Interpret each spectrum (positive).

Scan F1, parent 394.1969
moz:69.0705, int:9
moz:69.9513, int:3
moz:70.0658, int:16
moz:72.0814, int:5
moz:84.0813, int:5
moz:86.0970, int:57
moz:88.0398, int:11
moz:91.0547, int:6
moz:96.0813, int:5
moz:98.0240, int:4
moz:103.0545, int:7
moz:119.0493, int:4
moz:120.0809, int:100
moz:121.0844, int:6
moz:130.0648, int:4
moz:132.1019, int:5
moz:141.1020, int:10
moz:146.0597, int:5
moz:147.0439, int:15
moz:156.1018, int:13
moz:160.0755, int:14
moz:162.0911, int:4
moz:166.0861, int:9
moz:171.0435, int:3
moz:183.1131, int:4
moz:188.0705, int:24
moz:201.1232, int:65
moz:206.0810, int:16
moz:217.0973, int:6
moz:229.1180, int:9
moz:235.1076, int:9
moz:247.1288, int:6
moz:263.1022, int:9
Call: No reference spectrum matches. Tentative formulas, best first: C19H28N3O6+ (95% of fragment height). Small ions: 156.1018 C8H14NO2+, 120.0809 C8H10N+, 86.0970 C5H12N+. Often a marker: 120.0809 (phenylalanine immonium), 86.0970 (leucine or isoleucine immonium); isomers are possible. Collision energy 27.5.

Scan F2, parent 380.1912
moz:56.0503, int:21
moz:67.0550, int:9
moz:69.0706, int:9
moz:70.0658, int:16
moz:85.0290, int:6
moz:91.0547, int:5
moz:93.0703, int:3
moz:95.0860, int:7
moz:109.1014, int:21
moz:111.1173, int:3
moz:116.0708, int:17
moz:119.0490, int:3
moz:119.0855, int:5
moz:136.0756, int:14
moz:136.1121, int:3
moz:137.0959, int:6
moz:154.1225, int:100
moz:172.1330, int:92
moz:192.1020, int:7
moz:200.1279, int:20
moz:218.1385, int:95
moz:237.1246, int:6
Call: C16H30NO9+; most likely C16H29NO9 as [M+H]+. No structure assigned. Collision energy 27.5.

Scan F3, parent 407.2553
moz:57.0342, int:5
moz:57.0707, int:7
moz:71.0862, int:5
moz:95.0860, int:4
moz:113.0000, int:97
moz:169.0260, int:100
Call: Fragment formulas: 169.0260 C4H10O5P+, 113.0000 CH6O4P+, 71.0862 C5H11+, 57.0707 C4H9+, 57.0342 C3H5O+. C20H40O6P+; most likely C20H39O6P as [M+H]+. No structure assigned. Class: Glycerophospholipids. Collision energy 27.5.
Chance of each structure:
- CCCCCCCCCCCCCCCC(=O)OCC1COP(=O)(OC)O1 as [M+H]+ (in silico): 16%
- CCCCCCCCCCCCCCCC(=O)OCC(O)COP(=O)(O)OC as [M+H-H2O]+: 9%
- none of these: 75%

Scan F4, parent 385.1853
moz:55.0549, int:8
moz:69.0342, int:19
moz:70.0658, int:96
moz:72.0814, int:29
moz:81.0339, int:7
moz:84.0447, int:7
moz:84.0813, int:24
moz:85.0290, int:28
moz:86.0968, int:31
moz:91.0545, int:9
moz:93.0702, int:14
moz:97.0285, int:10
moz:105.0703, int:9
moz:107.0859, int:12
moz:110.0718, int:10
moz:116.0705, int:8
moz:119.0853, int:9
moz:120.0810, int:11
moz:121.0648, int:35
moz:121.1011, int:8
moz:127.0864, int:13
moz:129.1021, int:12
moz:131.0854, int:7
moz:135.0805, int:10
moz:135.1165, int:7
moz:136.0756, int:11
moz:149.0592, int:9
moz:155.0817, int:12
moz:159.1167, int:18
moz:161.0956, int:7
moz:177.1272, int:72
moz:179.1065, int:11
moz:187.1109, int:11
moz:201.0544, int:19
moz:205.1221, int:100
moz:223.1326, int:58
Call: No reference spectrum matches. No confident formula. Precursor loses C6H10O5 to 223.1326, C6H12O6 to 205.1221. Small ions: 121.0648 C8H9O+, 86.0968 C5H12N+, 72.0814 C4H10N+. Often a marker: 86.0968 (leucine or isoleucine immonium); isomers are possible. Collision energy 27.5.

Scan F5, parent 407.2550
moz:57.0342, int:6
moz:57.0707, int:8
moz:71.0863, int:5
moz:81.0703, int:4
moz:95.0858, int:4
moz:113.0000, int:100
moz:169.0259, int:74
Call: C20H40O6P+; most likely C20H39O6P as [M+H]+. No structure assigned. Class: Glycerophospholipids. Collision energy 27.5.
Chance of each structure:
- CCCCCCCCCCCCCCCC(=O)OCC1COP(=O)(OC)O1 as [M+H]+ (in silico): 16%
- CCCCCCCCCCCCCCCC(=O)OCC(O)COP(=O)(O)OC as [M+H-H2O]+: 9%
- none of these: 75%

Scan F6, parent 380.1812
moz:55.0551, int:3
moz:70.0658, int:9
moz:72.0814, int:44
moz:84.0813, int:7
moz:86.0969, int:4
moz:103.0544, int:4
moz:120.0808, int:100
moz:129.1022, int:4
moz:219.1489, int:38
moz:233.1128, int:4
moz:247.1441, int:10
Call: Fragment formulas: 247.1441 C14H19N2O2+, 219.1489 C13H19N2O+, 120.0808 C8H10N+, 84.0813 C5H10N+, 72.0814 C4H10N+, 70.0658 C4H8N+. Tentatively Val-Phe-Asp, CC(C)C(N)C(=O)NC(Cc1ccccc1)C(=O)NC(CC(=O)O)C(=O)O or a related isomer (C18H25N3O6, [M+H]+). Class: Polypeptides. Collision energy 27.5.
Chance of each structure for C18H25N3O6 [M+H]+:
- Val-Phe-Asp, CC(C)C(N)C(=O)NC(Cc1ccccc1)C(=O)NC(CC(=O)O)C(=O)O: 64%
- none of these: 36%

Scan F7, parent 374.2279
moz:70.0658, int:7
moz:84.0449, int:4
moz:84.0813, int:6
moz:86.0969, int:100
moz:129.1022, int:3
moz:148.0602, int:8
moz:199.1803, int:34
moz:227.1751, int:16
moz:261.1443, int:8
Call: Tentatively Ile-Ile-Glu, CCC(C)C(N)C(=O)NC(C(=O)NC(CCC(=O)O)C(=O)O)C(C)CC or a related isomer (C17H31N3O6, [M+H]+). Collision energy 27.5.
Chance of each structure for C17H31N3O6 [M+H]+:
- Ile-Ile-Glu, CCC(C)C(N)C(=O)NC(C(=O)NC(CCC(=O)O)C(=O)O)C(C)CC: 17%
- Leu-Leu-Glu, CC(C)CC(N)C(=O)NC(CC(C)C)C(=O)NC(CCC(=O)O)C(=O)O: 10%
- Ile-Leu-Glu, CCC(C)C(N)C(=O)NC(CC(C)C)C(=O)NC(CCC(=O)O)C(=O)O: 7%
- Leu-Ile-Glu, CCC(C)C(NC(=O)C(N)CC(C)C)C(=O)NC(CCC(=O)O)C(=O)O: 5%
- none of these: 61%

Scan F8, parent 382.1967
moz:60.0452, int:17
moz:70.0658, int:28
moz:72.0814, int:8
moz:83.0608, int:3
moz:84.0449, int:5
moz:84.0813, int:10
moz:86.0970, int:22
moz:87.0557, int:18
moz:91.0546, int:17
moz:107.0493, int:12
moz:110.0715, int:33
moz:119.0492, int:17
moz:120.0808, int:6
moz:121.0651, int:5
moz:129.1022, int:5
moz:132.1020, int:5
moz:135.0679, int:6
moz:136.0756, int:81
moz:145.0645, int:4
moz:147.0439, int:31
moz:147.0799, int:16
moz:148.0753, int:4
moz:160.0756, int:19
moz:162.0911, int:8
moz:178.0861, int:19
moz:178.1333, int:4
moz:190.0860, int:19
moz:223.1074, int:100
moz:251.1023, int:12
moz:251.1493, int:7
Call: Peaks explained: 223.1074 C11H15N2O3+, 147.0439 C9H7O2+, 136.0756 C8H10NO+, 110.0715 C5H8N3+, 86.0970 C5H12N+, 70.0658 C4H8N+. Tentatively Ser-Tyr-Ile, CCC(C)C(NC(=O)C(Cc1ccc(O)cc1)NC(=O)C(N)CO)C(=O)O or a related isomer (C18H27N3O6, [M+H]+). Collision energy 27.5.
Chance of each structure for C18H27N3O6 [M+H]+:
- Ser-Tyr-Ile, CCC(C)C(NC(=O)C(Cc1ccc(O)cc1)NC(=O)C(N)CO)C(=O)O: 17%
- Ser-Tyr-Leu, CC(C)CC(NC(=O)C(Cc1ccc(O)cc1)NC(=O)C(N)CO)C(=O)O: 13%
- none of these: 70%

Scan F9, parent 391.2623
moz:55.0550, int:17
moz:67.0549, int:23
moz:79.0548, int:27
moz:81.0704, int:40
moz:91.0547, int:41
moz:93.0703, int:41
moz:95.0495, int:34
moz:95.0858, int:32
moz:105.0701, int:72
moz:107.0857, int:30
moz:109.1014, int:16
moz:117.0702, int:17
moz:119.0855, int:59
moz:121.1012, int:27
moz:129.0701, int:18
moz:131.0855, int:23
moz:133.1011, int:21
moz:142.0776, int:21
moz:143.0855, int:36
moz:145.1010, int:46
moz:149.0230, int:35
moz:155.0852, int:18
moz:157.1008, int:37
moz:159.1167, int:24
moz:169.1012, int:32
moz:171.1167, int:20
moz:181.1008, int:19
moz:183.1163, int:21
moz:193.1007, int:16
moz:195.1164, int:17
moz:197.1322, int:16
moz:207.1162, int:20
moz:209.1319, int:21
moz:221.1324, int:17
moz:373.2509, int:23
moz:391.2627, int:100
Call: Best ion formula, uncertain: C27H35O2+. Collision energy 27.5.

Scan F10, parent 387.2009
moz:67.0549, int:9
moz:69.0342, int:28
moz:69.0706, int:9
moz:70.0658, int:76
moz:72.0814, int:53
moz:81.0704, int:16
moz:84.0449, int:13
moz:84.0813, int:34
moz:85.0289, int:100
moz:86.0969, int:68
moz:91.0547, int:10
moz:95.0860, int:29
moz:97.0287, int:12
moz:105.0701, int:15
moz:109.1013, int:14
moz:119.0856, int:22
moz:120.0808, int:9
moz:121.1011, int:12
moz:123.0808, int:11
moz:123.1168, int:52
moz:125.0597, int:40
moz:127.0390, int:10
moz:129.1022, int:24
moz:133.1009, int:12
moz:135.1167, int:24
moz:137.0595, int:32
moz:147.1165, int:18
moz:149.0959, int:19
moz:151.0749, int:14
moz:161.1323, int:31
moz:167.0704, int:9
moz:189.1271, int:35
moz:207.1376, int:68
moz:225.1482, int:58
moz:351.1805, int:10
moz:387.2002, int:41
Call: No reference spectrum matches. No confident formula. Precursor loses 2 H2O to 351.1805, C6H10O5 to 225.1482, C6H12O6 to 207.1376. Small ions: 86.0969 C5H12N+, 85.0289 C4H5O2+, 72.0814 C4H10N+. Often a marker: 86.0969 (leucine or isoleucine immonium); isomers are possible. Collision energy 27.5.

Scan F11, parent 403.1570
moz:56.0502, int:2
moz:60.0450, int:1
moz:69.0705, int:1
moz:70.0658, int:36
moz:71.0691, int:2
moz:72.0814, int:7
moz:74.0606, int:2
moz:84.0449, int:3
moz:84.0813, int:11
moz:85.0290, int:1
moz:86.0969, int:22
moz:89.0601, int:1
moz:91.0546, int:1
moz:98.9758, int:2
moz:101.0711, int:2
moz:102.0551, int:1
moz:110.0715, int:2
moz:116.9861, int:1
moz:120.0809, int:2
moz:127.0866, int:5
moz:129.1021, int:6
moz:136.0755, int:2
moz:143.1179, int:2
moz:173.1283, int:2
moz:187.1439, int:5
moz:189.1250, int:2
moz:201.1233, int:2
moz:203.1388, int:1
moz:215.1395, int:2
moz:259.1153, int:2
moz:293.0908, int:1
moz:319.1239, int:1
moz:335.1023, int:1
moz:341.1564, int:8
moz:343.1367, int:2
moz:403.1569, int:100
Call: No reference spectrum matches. No confident formula. Small ions: 86.0969 C5H12N+, 84.0813 C5H10N+, 72.0814 C4H10N+. Often a marker: 86.0969 (leucine or isoleucine immonium), 84.0813 (lysine or pipecolate immonium); isomers are possible. Collision energy 27.5.

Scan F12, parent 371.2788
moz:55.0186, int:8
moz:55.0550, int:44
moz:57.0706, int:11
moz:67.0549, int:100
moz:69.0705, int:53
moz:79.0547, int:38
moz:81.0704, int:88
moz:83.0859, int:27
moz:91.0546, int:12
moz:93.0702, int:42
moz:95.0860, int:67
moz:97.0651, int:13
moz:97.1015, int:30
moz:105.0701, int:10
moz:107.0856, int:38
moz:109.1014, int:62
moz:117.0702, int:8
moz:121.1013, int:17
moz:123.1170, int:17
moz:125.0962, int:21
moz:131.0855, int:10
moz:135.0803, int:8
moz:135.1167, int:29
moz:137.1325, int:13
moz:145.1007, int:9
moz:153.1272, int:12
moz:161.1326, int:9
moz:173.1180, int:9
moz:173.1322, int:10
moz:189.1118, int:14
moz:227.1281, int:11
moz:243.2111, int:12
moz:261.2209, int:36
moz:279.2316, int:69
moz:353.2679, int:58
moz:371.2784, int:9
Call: Composition C21H39O5+; not identified further. Collision energy 27.5.

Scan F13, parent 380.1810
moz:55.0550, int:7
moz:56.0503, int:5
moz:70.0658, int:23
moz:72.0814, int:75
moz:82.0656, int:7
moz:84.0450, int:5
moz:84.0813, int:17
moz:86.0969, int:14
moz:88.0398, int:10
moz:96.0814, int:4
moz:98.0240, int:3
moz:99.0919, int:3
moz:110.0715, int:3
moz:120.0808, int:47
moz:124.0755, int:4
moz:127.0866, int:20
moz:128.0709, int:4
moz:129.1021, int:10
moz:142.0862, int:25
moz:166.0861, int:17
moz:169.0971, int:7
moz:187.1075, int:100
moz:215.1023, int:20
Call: Peaks explained: 187.1075 C8H15N2O3+, 72.0814 C4H10N+. Tentatively Asp-Val-Phe, CC(C)C(NC(=O)C(N)CC(=O)O)C(=O)NC(Cc1ccccc1)C(=O)O or a related isomer (C18H25N3O6, [M+H]+). Class: Polypeptides. Collision energy 27.5.
Chance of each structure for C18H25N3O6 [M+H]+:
- Asp-Val-Phe, CC(C)C(NC(=O)C(N)CC(=O)O)C(=O)NC(Cc1ccccc1)C(=O)O: 66%
- none of these: 34%

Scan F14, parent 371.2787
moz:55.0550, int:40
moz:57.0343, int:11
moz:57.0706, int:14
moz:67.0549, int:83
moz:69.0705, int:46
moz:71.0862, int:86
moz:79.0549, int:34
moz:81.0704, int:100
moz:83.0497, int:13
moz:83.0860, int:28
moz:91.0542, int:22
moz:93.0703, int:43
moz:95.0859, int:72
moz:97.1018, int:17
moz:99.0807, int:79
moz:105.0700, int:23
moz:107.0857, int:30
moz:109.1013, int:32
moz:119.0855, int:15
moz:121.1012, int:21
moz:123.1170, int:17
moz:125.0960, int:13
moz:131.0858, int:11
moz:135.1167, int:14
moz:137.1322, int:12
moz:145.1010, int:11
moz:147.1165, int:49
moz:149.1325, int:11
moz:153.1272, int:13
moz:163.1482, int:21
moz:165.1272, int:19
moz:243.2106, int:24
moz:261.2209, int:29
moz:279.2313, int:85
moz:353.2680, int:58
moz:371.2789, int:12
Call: C21H39O5+; most likely C21H38O5 as [M+H]+. No structure assigned. Collision energy 27.5.

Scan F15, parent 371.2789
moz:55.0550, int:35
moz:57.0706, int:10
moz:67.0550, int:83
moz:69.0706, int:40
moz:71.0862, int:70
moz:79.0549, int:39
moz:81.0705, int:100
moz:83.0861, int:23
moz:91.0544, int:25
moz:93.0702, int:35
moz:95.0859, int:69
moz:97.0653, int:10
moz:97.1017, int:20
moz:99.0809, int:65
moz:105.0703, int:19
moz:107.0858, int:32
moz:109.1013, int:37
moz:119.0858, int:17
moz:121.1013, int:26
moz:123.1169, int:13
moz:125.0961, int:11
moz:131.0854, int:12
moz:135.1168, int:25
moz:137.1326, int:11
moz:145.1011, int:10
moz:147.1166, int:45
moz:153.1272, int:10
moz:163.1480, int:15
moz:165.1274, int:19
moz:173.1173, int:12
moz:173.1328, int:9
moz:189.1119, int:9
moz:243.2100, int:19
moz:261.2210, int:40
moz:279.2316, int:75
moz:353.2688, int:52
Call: C21H39O5+; most likely C21H38O5 as [M+H]+. No structure assigned. Collision energy 27.5.

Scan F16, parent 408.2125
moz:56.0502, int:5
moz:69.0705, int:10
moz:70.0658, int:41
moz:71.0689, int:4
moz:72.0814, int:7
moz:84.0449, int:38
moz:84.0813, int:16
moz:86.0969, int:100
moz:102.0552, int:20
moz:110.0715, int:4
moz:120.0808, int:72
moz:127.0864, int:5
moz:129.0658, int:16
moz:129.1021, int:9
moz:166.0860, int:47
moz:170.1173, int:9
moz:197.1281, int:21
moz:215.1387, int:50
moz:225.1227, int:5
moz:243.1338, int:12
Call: Tentatively Glu-Ile-Phe, CCC(C)C(NC(=O)C(N)CCC(=O)O)C(=O)NC(Cc1ccccc1)C(=O)O or a related isomer (C20H29N3O6, [M+H]+). Class: Polypeptides. Collision energy 27.5.
Chance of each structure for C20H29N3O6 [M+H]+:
- Glu-Leu-Phe, CC(C)CC(NC(=O)C(N)CCC(=O)O)C(=O)NC(Cc1ccccc1)C(=O)O: 30%
- Glu-Ile-Phe, CCC(C)C(NC(=O)C(N)CCC(=O)O)C(=O)NC(Cc1ccccc1)C(=O)O: 28%
- none of these: 42%

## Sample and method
Organism listed for the study: Polygonatum cyrtonema
Acquired on: Q Exactive
Dataset: Reference metabolome of Polygonatum cyrtonema, several tissues, redundant spectra removed
